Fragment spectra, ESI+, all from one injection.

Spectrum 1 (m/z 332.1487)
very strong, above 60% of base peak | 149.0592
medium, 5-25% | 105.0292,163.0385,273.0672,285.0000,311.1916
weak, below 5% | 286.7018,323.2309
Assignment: Diethylene glycol dibenzoate, O=C(OCCOCCOC(=O)c1ccccc1)c1ccccc1; C18H18O5, [M+NH4]+. No standard was run. Likely class: Benzene and substituted derivatives. A better scan would help confirm this. (p = 0.91). Elutes at 0.9 min.
Peaks: 149.0592 C9H9O2+ (piece *CCOC(=O)c1ccccc1); 163.0385 C9H7O3+
Ranked candidates for C18H18O5 [M+NH4]+: Diethylene glycol dibenzoate, O=C(OCCOCCOC(=O)c1ccccc1)c1ccccc1 0.91; other 0.09

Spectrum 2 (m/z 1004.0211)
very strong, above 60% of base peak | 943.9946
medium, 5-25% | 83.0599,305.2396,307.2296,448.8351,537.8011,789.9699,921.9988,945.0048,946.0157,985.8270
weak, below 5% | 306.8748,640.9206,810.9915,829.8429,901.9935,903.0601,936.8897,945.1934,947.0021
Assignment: Mass differences fit C2H4O2 to 943.9946. Fragments with one fitting formula: 83.0599 C4H7N2+. Elutes at 1.0 min.

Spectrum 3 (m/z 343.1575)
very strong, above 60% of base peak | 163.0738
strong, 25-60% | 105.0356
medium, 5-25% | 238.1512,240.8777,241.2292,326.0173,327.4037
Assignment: Tentative formulas, best first: C18H23N4OS+ (57% of fragment height). Elutes at 1.2 min.

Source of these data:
Mass spectrometer: maXis
Study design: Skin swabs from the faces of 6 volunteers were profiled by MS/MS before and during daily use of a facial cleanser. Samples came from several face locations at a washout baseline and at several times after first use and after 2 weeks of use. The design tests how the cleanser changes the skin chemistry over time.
Sample: run type: blank
Study: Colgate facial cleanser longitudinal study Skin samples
Tags: Facial cleanser, skin, temporal
MassIVE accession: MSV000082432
